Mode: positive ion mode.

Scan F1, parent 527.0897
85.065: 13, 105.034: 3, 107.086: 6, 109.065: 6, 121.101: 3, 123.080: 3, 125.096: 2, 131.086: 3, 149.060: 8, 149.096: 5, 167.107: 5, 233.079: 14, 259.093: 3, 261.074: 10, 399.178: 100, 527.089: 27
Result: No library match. No formula scored well. Low-mass fragments fit 109.065 C7H9O+, 107.086 C8H11+, 85.065 C5H9O+. Retention 628 s.

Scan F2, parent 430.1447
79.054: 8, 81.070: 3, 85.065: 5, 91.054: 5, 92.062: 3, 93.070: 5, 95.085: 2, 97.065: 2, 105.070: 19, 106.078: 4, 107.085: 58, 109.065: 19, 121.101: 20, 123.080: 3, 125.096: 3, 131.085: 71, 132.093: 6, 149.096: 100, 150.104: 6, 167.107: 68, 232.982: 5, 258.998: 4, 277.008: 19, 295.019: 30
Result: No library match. Formula candidates: C29H20NO3+, score 0.23; C26H21FNO4+, score 0.18. Low-mass fragments fit 149.096 C10H13O+, 131.085 C10H11+, 121.101 C9H13+, 109.065 C7H9O+, 107.085 C8H11+, 105.070 C8H9+, 93.070 C7H9+, 91.054 C7H7+, 85.065 C5H9O+, 79.054 C6H7+. Retention 636 s.

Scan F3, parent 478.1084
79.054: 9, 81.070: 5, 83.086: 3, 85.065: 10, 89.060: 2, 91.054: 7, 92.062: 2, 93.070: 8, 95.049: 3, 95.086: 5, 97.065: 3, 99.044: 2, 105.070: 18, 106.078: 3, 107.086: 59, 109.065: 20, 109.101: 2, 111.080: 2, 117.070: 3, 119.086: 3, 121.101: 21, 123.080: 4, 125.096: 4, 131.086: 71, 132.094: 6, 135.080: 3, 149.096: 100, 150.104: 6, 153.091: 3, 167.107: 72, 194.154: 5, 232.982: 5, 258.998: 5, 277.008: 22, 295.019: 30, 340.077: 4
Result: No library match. Formula candidates: C16H26NNaO12P+, score 0.24. Low-mass fragments fit 167.107 C10H15O2+, 149.096 C10H13O+, 131.086 C10H11+, 121.101 C9H13+, 109.065 C7H9O+, 107.086 C8H11+, 105.070 C8H9+, 95.086 C7H11+, 93.070 C7H9+, 91.054 C7H7+, 85.065 C5H9O+, 81.070 C6H9+, 79.054 C6H7+. Retention 631 s.

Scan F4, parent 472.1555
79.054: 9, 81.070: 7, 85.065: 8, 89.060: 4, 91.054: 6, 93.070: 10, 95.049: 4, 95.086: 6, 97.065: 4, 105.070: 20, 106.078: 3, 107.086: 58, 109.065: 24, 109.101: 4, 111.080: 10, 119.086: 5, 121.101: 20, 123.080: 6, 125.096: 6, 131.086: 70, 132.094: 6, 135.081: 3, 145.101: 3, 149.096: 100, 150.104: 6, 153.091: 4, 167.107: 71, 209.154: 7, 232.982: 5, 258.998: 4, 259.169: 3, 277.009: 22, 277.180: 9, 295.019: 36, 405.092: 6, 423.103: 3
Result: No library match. Formula candidates: C28H23FNO5+, score 0.17; C19H26N3O11+, score 0.13. Low-mass fragments fit 167.107 C10H15O2+, 149.096 C10H13O+, 131.086 C10H11+, 125.096 C8H13O+, 123.080 C8H11O+, 121.101 C9H13+, 119.086 C9H11+, 111.080 C7H11O+, 109.065 C7H9O+, 107.086 C8H11+, 105.070 C8H9+, 95.086 C7H11+, 93.070 C7H9+, 91.054 C7H7+, 85.065 C5H9O+, 81.070 C6H9+, 79.054 C6H7+. Retention 606 s.

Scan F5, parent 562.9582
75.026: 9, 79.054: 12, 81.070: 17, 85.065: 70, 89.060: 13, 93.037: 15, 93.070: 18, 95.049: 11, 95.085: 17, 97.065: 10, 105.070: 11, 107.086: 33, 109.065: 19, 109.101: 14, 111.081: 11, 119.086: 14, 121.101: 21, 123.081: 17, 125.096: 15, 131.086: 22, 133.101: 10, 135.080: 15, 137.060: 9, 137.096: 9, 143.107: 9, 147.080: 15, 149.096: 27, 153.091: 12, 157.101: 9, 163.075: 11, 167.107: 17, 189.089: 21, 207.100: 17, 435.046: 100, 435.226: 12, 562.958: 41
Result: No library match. No formula scored well. Low-mass fragments fit 167.107 C10H15O2+, 157.101 C12H13+, 153.091 C9H13O2+, 149.096 C10H13O+, 143.107 C8H15O2+, 137.096 C9H13O+, 137.060 C8H9O2+, 135.080 C9H11O+, 133.101 C10H13+, 131.086 C10H11+, 125.096 C8H13O+, 123.081 C8H11O+, 121.101 C9H13+, 119.086 C9H11+, 111.081 C7H11O+, 109.101 C8H13+, 109.065 C7H9O+, 107.086 C8H11+, 105.070 C8H9+, 97.065 C6H9O+, 95.085 C7H11+, 95.049 C6H7O+, 93.070 C7H9+, 89.060 C4H9O2+, 85.065 C5H9O+, 81.070 C6H9+, 79.054 C6H7+. Retention 626 s.

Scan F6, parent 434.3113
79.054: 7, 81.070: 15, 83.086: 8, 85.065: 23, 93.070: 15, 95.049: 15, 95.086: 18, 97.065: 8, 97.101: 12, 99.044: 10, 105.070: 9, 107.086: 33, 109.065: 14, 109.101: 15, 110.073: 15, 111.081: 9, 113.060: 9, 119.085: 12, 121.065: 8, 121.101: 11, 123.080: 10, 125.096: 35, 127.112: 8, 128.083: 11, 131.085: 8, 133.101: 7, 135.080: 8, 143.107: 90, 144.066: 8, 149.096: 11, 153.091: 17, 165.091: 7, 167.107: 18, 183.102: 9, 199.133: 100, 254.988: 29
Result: Likely formula C22H40O7 ([M+NH4]+, ion C22H44NO7+). (p = 0.86). Retention 598 s.
Fragment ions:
  m/z 79.054 C6H7+
  m/z 81.070 C6H9+
  m/z 83.086 C6H11+
  m/z 85.065 C5H9O+
  m/z 93.070 C7H9+
  m/z 95.049 C6H7O+
  m/z 95.086 C7H11+
  m/z 97.065 C6H9O+
  m/z 97.101 C7H13+
  m/z 99.044 C5H7O2+
  m/z 105.070 C8H9+
  m/z 107.086 C8H11+
  m/z 109.065 C7H9O+
  m/z 109.101 C8H13+
  m/z 111.081 C7H11O+
  m/z 113.060 C6H9O2+
  m/z 119.085 C9H11+
  m/z 121.065 C8H9O+
  m/z 121.101 C9H13+
  m/z 123.080 C8H11O+
  m/z 125.096 C8H13O+
  m/z 127.112 C8H15O+
  m/z 131.085 C10H11+
  m/z 133.101 C10H13+
  m/z 135.080 C9H11O+
  m/z 143.107 C8H15O2+
  m/z 149.096 C10H13O+
  m/z 153.091 C9H13O2+
  m/z 165.091 C10H13O2+
  m/z 167.107 C10H15O2+
  m/z 183.102 C10H15O3+
  m/z 199.133 C11H19O3+

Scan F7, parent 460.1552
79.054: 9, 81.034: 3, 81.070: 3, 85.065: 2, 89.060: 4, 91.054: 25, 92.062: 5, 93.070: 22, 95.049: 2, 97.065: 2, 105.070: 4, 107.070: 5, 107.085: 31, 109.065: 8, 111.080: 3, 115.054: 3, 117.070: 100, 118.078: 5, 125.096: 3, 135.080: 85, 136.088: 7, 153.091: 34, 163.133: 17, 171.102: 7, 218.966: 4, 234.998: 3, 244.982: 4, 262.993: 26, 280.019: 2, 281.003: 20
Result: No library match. No formula scored well. Low-mass fragments fit 171.102 C9H15O3+, 163.133 C8H19O3+, 153.091 C9H13O2+, 135.080 C9H11O+, 117.070 C9H9+, 109.065 C7H9O+, 107.085 C8H11+, 93.070 C7H9+, 91.054 C7H7+, 79.054 C6H7+. Retention 624 s.

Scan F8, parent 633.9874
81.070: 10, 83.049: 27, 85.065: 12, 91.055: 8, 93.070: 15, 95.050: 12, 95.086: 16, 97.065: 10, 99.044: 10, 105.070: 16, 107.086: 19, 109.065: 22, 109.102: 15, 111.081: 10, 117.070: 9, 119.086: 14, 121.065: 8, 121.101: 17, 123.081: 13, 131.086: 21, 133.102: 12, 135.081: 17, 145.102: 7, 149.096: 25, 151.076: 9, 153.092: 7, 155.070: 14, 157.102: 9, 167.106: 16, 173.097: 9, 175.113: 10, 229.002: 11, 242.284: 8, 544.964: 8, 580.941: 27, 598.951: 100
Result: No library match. No formula scored well. Neutral losses: H2O + NH3 to 598.951. Low-mass fragments fit 155.070 C8H11O3+, 149.096 C10H13O+, 145.102 C11H13+, 135.081 C9H11O+, 131.086 C10H11+, 121.101 C9H13+, 121.065 C8H9O+, 119.086 C9H11+, 117.070 C9H9+, 111.081 C7H11O+, 109.102 C8H13+, 109.065 C7H9O+, 107.086 C8H11+, 105.070 C8H9+, 99.044 C5H7O2+, 97.065 C6H9O+, 95.086 C7H11+, 95.050 C6H7O+, 93.070 C7H9+, 91.055 C7H7+, 85.065 C5H9O+, 83.049 C5H7O+, 81.070 C6H9+. Retention 601 s.

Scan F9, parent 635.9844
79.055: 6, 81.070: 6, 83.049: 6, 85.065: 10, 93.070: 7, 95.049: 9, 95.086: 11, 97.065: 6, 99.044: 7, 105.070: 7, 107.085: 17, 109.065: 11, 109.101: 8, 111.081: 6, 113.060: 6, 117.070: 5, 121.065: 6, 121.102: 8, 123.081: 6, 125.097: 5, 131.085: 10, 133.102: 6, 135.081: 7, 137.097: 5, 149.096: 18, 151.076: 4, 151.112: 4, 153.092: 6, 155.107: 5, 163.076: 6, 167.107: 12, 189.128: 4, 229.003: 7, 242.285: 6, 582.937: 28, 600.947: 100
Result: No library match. No formula scored well. Neutral losses: H2O + NH3 to 600.947. Low-mass fragments fit 167.107 C10H15O2+, 149.096 C10H13O+, 137.097 C9H13O+, 135.081 C9H11O+, 133.102 C10H13+, 131.085 C10H11+, 123.081 C8H11O+, 121.102 C9H13+, 113.060 C6H9O2+, 111.081 C7H11O+, 109.101 C8H13+, 109.065 C7H9O+, 107.085 C8H11+, 105.070 C8H9+, 99.044 C5H7O2+, 97.065 C6H9O+, 95.086 C7H11+, 95.049 C6H7O+, 93.070 C7H9+, 85.065 C5H9O+, 83.049 C5H7O+, 79.055 C6H7+. Retention 601 s.

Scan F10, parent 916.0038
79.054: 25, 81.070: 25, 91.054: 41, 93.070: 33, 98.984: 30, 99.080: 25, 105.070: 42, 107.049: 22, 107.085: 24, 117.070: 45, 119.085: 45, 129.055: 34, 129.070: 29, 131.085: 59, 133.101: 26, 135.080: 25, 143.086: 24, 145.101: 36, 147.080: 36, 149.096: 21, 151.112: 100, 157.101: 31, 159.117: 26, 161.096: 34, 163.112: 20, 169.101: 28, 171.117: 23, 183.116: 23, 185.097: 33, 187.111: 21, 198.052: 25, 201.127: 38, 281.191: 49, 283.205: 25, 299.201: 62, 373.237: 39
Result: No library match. No formula scored well. Low-mass fragments fit 171.117 C13H15+, 169.101 C13H13+, 163.112 C11H15O+, 159.117 C12H15+, 157.101 C12H13+, 151.112 C10H15O+, 149.096 C10H13O+, 145.101 C11H13+, 143.086 C11H11+, 135.080 C9H11O+, 133.101 C10H13+, 131.085 C10H11+, 129.070 C10H9+, 129.055 C6H9O3+, 119.085 C9H11+, 117.070 C9H9+, 107.085 C8H11+, 107.049 C7H7O+, 105.070 C8H9+, 99.080 C6H11O+, 93.070 C7H9+, 91.054 C7H7+, 81.070 C6H9+, 79.054 C6H7+. Retention 596 s.

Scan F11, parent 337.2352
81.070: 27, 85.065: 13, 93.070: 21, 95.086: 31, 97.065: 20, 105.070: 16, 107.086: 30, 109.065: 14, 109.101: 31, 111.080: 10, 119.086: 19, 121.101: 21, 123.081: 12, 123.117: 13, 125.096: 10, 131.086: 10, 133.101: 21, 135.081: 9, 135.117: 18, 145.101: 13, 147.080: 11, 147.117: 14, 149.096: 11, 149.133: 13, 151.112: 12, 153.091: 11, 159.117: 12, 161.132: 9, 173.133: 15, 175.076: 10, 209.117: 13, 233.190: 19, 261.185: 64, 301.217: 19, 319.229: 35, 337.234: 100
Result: Tentative composition C18H34NaO4+. This ion alone may not settle the call. (p = 0.87). Retention 607 s.
Fragment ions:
  m/z 81.070 C6H9+
  m/z 85.065 C5H9O+
  m/z 93.070 C7H9+
  m/z 95.086 C7H11+
  m/z 97.065 C6H9O+
  m/z 105.070 C8H9+
  m/z 107.086 C8H11+
  m/z 109.065 C7H9O+
  m/z 109.101 C8H13+
  m/z 111.080 C7H11O+
  m/z 119.086 C9H11+
  m/z 121.101 C9H13+
  m/z 123.081 C8H11O+
  m/z 123.117 C9H15+
  m/z 125.096 C8H13O+
  m/z 131.086 C10H11+
  m/z 133.101 C10H13+
  m/z 135.081 C9H11O+
  m/z 135.117 C10H15+
  m/z 145.101 C11H13+ (C7H21NaO4 lost)
  m/z 147.080 C10H11O+ (C8H23NaO3 lost)
  m/z 147.117 C11H15+ (C7H19NaO4 lost)
  m/z 149.096 C10H13O+ (C8H21NaO3 lost)
  m/z 149.133 C11H17+ (C7H17NaO4 lost)
  m/z 151.112 C10H15O+ (C8H19NaO3 lost)
  m/z 153.091 C9H13O2+ (C9H21NaO2 lost)
  m/z 159.117 C12H15+ (C6H19NaO4 lost)
  m/z 161.132 C12H17+ (C6H17NaO4 lost)
  m/z 173.133 C13H17+ (C5H17NaO4 lost)
  m/z 233.190 C16H25O+ (C2H9NaO3 lost)
  m/z 337.234 precursor

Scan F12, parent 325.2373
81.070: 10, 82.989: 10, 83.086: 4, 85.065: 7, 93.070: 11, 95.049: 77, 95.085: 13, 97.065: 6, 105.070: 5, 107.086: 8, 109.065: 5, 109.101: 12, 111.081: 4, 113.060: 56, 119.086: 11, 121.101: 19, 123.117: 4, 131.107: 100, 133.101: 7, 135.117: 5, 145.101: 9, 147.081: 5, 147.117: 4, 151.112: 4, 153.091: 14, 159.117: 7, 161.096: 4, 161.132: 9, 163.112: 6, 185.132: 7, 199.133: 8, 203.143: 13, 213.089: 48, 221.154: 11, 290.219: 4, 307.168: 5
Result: Likely formula C19H32O4 ([M+H]+, ion C19H33O4+). (p = 0.83). Retention 617 s.
Fragment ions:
  m/z 81.070 C6H9+
  m/z 83.086 C6H11+
  m/z 85.065 C5H9O+
  m/z 93.070 C7H9+
  m/z 95.049 C6H7O+
  m/z 95.085 C7H11+
  m/z 97.065 C6H9O+
  m/z 105.070 C8H9+
  m/z 107.086 C8H11+
  m/z 109.065 C7H9O+
  m/z 109.101 C8H13+
  m/z 111.081 C7H11O+
  m/z 113.060 C6H9O2+
  m/z 119.086 C9H11+
  m/z 121.101 C9H13+
  m/z 123.117 C9H15+
  m/z 131.107 C7H15O2+ (C12H18O2 lost)
  m/z 133.101 C10H13+ (C9H20O4 lost)
  m/z 135.117 C10H15+ (C9H18O4 lost)
  m/z 145.101 C11H13+ (C8H20O4 lost)
  m/z 147.081 C10H11O+ (C9H22O3 lost)
  m/z 147.117 C11H15+ (C8H18O4 lost)
  m/z 153.091 C9H13O2+ (C10H20O2 lost)
  m/z 159.117 C12H15+ (C7H18O4 lost)
  m/z 161.096 C11H13O+ (C8H20O3 lost)
  m/z 161.132 C12H17+ (C7H16O4 lost)
  m/z 163.112 C11H15O+ (C8H18O3 lost)
  m/z 199.133 C11H19O3+ (C8H14O lost)
  m/z 221.154 C14H21O2+ (C5H12O2 lost)

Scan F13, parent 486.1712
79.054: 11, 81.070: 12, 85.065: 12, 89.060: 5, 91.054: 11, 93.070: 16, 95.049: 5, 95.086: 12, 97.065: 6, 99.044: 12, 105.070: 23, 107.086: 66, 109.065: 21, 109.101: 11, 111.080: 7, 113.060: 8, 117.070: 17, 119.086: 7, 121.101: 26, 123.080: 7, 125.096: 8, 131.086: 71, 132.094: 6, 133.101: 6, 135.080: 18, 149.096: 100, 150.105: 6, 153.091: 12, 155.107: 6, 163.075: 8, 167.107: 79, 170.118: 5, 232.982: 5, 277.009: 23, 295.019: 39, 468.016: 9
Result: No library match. Formula candidates: C20H28N3O11+, score 0.19; C29H25FNO5+, score 0.15. Low-mass fragments fit 170.118 C9H16NO2+, 167.107 C10H15O2+, 155.107 C9H15O2+, 153.091 C9H13O2+, 149.096 C10H13O+, 135.080 C9H11O+, 133.101 C10H13+, 131.086 C10H11+, 125.096 C8H13O+, 123.080 C8H11O+, 121.101 C9H13+, 119.086 C9H11+, 117.070 C9H9+, 113.060 C6H9O2+, 111.080 C7H11O+, 109.101 C8H13+, 109.065 C7H9O+, 107.086 C8H11+, 105.070 C8H9+, 99.044 C5H7O2+, 97.065 C6H9O+, 95.086 C7H11+, 95.049 C6H7O+, 93.070 C7H9+, 91.054 C7H7+, 89.060 C4H9O2+, 85.065 C5H9O+, 81.070 C6H9+, 79.054 C6H7+. Retention 620 s.

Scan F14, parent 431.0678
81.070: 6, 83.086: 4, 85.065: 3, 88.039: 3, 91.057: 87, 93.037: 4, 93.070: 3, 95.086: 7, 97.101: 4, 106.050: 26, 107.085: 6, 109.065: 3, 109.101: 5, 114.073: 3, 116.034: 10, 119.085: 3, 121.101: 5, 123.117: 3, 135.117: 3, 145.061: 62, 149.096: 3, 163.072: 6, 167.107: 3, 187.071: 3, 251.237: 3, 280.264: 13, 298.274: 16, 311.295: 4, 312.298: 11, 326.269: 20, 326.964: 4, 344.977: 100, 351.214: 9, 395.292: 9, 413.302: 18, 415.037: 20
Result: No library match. No formula scored well. Low-mass fragments fit 145.061 C5H9N2O3+, 121.101 C9H13+, 116.034 C4H6NO3+, 107.085 C8H11+, 106.050 C3H8NO3+, 95.086 C7H11+, 81.070 C6H9+. Retention 623 s.

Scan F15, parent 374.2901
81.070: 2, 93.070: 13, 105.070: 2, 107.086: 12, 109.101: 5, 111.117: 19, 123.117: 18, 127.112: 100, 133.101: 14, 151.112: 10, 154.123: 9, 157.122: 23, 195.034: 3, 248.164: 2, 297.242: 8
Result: Tentative composition C20H40NO5+. (p = 0.70). Retention 645 s.
Fragment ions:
  m/z 93.070 C7H9+
  m/z 107.086 C8H11+
  m/z 109.101 C8H13+
  m/z 111.117 C8H15+
  m/z 123.117 C9H15+
  m/z 127.112 C8H15O+
  m/z 133.101 C10H13+
  m/z 151.112 C10H15O+
  m/z 154.123 C9H16NO+
  m/z 157.122 C9H17O2+
  m/z 297.242 C18H33O3+ (C2H7NO2 lost)

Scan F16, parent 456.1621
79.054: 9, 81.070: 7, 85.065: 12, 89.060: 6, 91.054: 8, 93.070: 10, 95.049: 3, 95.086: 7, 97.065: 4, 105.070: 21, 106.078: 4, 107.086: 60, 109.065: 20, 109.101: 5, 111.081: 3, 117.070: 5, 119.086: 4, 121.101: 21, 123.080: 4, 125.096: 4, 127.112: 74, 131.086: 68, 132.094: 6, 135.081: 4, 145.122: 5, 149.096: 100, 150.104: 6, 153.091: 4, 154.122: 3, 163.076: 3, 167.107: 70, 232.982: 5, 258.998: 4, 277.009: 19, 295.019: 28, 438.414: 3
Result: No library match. Formula candidates: C20H30N3O5S2+, score 0.24; C19H26N3O10+, score 0.10. Low-mass fragments fit 167.107 C10H15O2+, 149.096 C10H13O+, 145.122 C8H17O2+, 131.086 C10H11+, 127.112 C8H15O+, 121.101 C9H13+, 109.101 C8H13+, 109.065 C7H9O+, 107.086 C8H11+, 105.070 C8H9+, 95.086 C7H11+, 93.070 C7H9+, 91.054 C7H7+, 89.060 C4H9O2+, 85.065 C5H9O+, 81.070 C6H9+, 79.054 C6H7+. Retention 640 s.

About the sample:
Source given for the study: environmental samples
Mass spectrometer: Q Exactive
Study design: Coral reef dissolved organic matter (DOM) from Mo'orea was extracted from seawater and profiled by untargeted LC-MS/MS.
Method: Q Exactive LC-MS/MS, PPL extract
Setting: coral reef, Mo'orea
Material: seawater DOM (PPL extract)
Title: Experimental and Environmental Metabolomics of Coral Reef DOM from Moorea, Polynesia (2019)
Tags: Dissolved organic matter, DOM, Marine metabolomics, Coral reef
